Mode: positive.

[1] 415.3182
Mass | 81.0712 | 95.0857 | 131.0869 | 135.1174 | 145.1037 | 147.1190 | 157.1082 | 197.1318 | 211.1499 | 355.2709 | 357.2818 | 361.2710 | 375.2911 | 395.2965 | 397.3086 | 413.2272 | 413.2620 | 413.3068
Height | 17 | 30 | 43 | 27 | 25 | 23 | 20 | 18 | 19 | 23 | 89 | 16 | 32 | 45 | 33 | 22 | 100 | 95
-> Ion formula probably C27H43O3+. A better scan would help confirm this. Observed at 6.1 min.

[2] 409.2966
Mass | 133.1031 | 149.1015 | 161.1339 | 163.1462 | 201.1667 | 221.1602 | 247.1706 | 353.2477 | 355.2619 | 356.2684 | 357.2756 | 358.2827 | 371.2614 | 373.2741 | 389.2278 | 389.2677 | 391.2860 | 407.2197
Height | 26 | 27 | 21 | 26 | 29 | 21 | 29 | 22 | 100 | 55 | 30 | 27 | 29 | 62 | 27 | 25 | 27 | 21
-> The ion is C24H41O5+. Observed at 6.1 min.

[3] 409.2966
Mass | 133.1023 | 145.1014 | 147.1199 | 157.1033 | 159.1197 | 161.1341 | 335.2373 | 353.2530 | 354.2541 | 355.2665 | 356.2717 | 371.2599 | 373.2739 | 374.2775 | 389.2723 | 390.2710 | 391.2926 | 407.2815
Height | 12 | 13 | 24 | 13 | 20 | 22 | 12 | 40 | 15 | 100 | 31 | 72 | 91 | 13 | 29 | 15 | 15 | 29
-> [M+H]+ of C24H40O5; probably Muricholic acid, CC(CCC(=O)O)C1CCC2C3C(O)C(O)C4CC(O)CCC4(C)C3CCC12C or a near isomer. Observed at 5.6 min.

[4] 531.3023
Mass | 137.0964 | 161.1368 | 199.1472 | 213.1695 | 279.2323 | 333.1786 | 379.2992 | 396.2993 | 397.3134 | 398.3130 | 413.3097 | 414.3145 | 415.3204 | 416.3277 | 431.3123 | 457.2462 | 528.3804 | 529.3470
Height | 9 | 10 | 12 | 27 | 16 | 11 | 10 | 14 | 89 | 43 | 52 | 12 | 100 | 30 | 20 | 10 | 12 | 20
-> No confident formula. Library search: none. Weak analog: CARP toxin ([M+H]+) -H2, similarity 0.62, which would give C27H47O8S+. Observed at 5.8 min.

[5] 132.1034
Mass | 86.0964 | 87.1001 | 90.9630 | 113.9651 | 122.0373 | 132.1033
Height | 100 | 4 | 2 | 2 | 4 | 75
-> Likely formula C6H13NO2 ([M+H]+, ion C6H14NO2+). A better scan would help confirm this. Observed at 6.0 min.
Ranked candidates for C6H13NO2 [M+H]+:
  Isoleucine, CCC(C)C(N)C(=O)O (0.24)
  Leucine, CC(C)CC(N)C(=O)O (0.04)
  other (0.72)
Peaks:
  86.0964 C5H12N+ (loss of CH2O2)
  132.1033 precursor

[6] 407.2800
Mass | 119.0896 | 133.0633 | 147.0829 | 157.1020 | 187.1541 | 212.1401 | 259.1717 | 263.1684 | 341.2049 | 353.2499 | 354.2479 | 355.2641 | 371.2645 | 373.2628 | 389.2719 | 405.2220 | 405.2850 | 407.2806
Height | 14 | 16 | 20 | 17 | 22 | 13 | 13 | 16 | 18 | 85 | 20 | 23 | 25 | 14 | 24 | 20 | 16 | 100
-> Ion formula probably C24H39O5+. Observed at 5.8 min.

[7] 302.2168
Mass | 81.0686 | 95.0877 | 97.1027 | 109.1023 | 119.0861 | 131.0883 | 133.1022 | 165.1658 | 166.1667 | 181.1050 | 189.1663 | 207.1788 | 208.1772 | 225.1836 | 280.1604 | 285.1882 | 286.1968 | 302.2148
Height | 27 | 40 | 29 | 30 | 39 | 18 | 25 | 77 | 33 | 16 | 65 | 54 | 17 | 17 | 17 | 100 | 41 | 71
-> Ion formula probably C16H32NO2S+. A better scan would help confirm this. Observed at 6.0 min.

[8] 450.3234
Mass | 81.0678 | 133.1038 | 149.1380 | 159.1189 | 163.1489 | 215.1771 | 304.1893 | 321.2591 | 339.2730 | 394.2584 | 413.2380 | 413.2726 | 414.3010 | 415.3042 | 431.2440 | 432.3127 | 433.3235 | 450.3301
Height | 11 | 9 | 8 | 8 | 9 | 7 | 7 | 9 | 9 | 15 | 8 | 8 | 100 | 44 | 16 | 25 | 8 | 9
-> Tentatively glycodeoxycholic acid, CC(CCC(=O)NCC(=O)O)C1CCC2C3CCC4CC(O)CCC4(C)C3CC(O)C12C (C26H43NO5, [M+H]+). Likely class: Steroids and steroid derivatives. Observed at 6.0 min.
Ranked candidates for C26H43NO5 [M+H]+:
  glycodeoxycholic acid, CC(CCC(=O)NCC(=O)O)C1CCC2C3CCC4CC(O)CCC4(C)C3CC(O)C12C (0.58)
  Glycohyodeoxycholic acid, CC(CCC(=O)NCC(=O)O)C1CCC2C3CC(O)C4CC(O)CCC4(C)C3CCC12C (0.04)
  other (0.38)
Peaks:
  163.1489 C12H19+
  215.1771 C16H23+
  304.1893 C18H26NO3+
  321.2591 C24H33+
  394.2584 C22H36NO5+ (loss of C4H8)
  414.3010 C26H40NO3+ (loss of 2 H2O)
  432.3127 C26H42NO4+ (loss of H2O)

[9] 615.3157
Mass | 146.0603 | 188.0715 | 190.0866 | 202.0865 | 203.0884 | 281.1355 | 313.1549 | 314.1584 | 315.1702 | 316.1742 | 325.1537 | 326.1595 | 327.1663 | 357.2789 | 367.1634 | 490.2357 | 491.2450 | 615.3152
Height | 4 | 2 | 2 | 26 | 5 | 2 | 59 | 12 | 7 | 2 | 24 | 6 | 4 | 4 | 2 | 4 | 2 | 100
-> Tentatively Urobilinogen, CCC1=C(C)C(Cc2[nH]c(Cc3[nH]c(CC4NC(=O)C(C)=C4CC)c(C)c3CCC(=O)O)c(CCC(=O)O)c2C)NC1=O (C33H44N4O6, [M+Na]+). Observed at 5.9 min.
Ranked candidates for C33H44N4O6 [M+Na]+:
  Urobilinogen, CCC1=C(C)C(Cc2[nH]c(Cc3[nH]c(CC4NC(=O)C(C)=C4CC)c(C)c3CCC(=O)O)c(CCC(=O)O)c2C)NC1=O (0.55)
  CCC1=C(C)C(Cc2[nH]c(Cc3[nH]c(CC4NC(=O)C(CC)=C4C)c(C)c3CCC(=O)O)c(CCC(=O)O)c2C)NC1=O (0.16)
  other (0.29)
Peaks:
  146.0603 C9H8NO+
  202.0865 C12H12NO2+
  615.3152 precursor

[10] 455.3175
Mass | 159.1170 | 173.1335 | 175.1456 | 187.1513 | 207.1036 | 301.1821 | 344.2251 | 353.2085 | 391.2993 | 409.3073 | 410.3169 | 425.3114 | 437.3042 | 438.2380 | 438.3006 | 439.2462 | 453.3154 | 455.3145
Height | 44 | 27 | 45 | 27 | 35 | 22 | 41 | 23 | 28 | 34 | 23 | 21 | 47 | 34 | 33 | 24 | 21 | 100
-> Ion formula probably C29H43O4+. Observed at 5.6 min.
Ranked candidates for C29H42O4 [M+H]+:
  Eupteleogenin, C=C1CCC23CCC4(C)C5(C)CCC6C(C)(C)C(O)CCC6(C)C5C5OC5C4(OC2=O)C3C1 (0.14)
  C=C1C(O)CCC2(C)C1CCC1(C)C2C2OC2C23OC(=O)C4(CCC(C)(C)CC42)CCC13C (0.05)
  other (0.81)
Peaks:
  159.1170 C12H15+
  173.1335 C13H17+
  207.1036 C12H15O3+
  301.1821 C19H25O3+
  353.2085 C23H29O3+
  391.2993 C28H39O+ (loss of CH2O2 + H2O)
  409.3073 C28H41O2+ (loss of CH2O2)
  437.3042 C29H41O3+ (loss of H2O)
  455.3145 precursor

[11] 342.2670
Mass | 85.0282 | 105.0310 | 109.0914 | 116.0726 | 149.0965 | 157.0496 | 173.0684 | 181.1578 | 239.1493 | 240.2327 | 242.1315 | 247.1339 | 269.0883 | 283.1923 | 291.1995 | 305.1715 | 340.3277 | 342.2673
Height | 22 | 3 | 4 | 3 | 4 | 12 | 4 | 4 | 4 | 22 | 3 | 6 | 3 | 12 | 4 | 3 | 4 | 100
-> Ion formula probably C19H36NO4+. A better scan would help confirm this. Observed at 5.7 min.
Peaks:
  85.0282 C4H5O2+
  149.0965 C10H13O+
  157.0496 C7H9O4+
  181.1578 C12H21O+
  240.2327 C15H30NO+
  283.1923 C16H27O4+ (loss of C3H9N)
  342.2673 precursor

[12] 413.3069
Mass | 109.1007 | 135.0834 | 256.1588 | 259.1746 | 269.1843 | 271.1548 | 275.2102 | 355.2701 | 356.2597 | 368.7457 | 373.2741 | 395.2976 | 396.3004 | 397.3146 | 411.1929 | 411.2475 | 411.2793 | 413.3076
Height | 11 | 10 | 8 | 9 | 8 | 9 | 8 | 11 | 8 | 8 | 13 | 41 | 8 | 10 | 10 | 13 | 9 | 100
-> Ion formula probably C27H41O3+. Observed at 5.7 min.

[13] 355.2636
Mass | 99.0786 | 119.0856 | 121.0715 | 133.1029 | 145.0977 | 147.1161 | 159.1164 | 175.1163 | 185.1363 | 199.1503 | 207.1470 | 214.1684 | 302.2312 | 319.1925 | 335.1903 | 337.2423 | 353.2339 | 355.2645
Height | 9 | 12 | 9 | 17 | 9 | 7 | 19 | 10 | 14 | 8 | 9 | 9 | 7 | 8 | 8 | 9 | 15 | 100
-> The ion is C24H35O2+. A better scan would help confirm this. Observed at 5.6 min.

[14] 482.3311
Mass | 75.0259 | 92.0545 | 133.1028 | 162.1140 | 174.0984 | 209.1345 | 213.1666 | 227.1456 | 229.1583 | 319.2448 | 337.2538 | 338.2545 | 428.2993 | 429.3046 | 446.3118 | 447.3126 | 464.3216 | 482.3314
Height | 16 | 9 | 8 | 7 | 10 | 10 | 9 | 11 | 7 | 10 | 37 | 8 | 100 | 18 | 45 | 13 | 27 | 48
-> Tentatively CSCCNC(=O)CCC(C)C1CCC2C3C(O)CC4CC(O)CCC4(C)C3CC(O)C12C or a related isomer (C27H47NO4S, [M+H]+). Observed at 6.0 min.
Ranked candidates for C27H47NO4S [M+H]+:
  CSCCNC(=O)CCC(C)C1CCC2C3C(O)CC4CC(O)CCC4(C)C3CC(O)C12C (0.41)
  CSCCNC(=O)CCC(C)C1CCC2C3C(O)C(O)C4CC(O)CCC4(C)C3CCC12C (0.12)
  other (0.47)
Peaks:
  75.0259 C3H7S+
  92.0545 C3H10NS+
  162.1140 C7H16NO3+
  213.1666 C13H25S+
  227.1456 C13H23OS+
  229.1583 C16H21O+
  428.2993 C27H42NOS+ (loss of 3 H2O)
  446.3118 C27H44NO2S+ (loss of 2 H2O)
  464.3216 C27H46NO3S+ (loss of H2O)
  482.3314 precursor

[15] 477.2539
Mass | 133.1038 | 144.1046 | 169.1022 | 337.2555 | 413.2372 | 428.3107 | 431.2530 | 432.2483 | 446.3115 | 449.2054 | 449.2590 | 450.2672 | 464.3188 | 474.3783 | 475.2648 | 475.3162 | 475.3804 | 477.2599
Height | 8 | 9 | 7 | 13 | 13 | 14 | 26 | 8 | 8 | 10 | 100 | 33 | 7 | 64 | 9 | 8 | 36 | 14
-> Mass differences fit CO to 449.2590, CH2O2 + H2O to 413.2372. No confident formula. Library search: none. Observed at 6.0 min.

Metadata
Organism or sample type: Mus musculus
Mass spectrometer: maXis
Preparation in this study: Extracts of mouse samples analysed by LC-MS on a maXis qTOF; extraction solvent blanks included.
Sample: genotype: Cd8a knockout; model: MUP-uPA
Dataset: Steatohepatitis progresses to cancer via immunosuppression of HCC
